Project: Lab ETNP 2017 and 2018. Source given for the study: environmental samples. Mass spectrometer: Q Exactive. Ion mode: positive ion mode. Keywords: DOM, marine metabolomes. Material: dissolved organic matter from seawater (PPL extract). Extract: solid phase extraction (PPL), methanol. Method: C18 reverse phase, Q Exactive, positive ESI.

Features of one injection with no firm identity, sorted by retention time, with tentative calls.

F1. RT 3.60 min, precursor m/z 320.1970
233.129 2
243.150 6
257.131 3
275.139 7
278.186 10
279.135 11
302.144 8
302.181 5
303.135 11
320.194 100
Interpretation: Mass differences fit C2H2O to 278.186, C2H7N to 275.139. No confident formula. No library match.

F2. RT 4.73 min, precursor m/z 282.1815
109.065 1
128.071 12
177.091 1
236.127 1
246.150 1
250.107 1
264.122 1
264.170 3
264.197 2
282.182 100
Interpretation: Ion formula probably C14H24N3O3+. Confidence 0.60.

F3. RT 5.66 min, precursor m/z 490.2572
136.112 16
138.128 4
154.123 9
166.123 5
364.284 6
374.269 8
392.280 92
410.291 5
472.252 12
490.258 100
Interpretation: Mass differences fit H3PO4 to 392.280. Fragments with one fitting formula: 154.123 C9H16NO+, 136.112 C9H14N+. No confident formula. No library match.

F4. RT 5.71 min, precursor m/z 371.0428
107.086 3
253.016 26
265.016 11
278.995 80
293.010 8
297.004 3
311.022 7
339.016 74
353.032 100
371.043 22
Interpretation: Mass differences fit H2O to 353.032, CH4O to 339.016. Tentative formulas, best first: C15H15O9S+ (86% of fragment height); C18H12ClN2O5+ (83% of fragment height). Top candidate: [M+H]+ of C15H14O9S. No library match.

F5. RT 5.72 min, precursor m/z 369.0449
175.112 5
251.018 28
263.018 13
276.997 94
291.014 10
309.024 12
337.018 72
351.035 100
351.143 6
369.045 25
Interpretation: Mass differences fit H2O to 351.035, CH4O to 337.018, C2H4O2 to 309.024. Fragment formulas: 351.035 C15H16BrN2O3+, 337.018 C14H14BrN2O3+, 309.024 C13H14BrN2O2+, 276.997 C12H10BrN2O+, 263.018 C12H12BrN2+, 251.018 C11H12BrN2+. Ion formula probably C15H18BrN2O4+. Confidence 0.84.

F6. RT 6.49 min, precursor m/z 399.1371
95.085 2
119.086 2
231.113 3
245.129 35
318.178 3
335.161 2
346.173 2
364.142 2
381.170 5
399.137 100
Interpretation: Fragments with one fitting formula: 119.086 C9H11+, 95.085 C7H11+. Tentative formulas, best first: C21H23N2O4S+ (64% of fragment height). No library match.

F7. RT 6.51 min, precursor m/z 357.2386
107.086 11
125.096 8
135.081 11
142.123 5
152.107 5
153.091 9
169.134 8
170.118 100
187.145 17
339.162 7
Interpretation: Likely formula C18H32N2O5 ([M+H]+, ion C18H33N2O5+). Confidence 0.89.
Possible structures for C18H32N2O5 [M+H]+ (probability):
  19% NC(=O)CCCCCCCC(=O)NC(=O)CCCCCCCC(=O)O (in silico)
  81% something else

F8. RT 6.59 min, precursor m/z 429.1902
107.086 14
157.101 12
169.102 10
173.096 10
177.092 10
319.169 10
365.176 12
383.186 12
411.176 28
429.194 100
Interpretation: Ion formula probably C24H29O7+. Confidence 0.60.

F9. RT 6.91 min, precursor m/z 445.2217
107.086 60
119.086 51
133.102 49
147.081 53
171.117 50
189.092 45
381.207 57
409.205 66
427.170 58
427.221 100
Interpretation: Ion formula probably C25H33O7+. This scan alone may not settle the call. Confidence 0.80.

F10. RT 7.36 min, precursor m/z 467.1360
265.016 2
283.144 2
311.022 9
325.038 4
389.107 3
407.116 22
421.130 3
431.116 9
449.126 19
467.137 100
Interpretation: Mass differences fit H2O to 449.126, 2 H2O to 431.116, CH2O2 to 421.130, C2H4O2 to 407.116. Tentative formulas, best first: C26H19N4O5+ (96% of fragment height); C25H24ClN2O5+ (100% of fragment height). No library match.

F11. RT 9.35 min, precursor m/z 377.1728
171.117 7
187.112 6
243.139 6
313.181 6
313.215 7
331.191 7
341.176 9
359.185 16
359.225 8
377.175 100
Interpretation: Fragments with one fitting formula: 171.117 C13H15+. No confident formula. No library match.
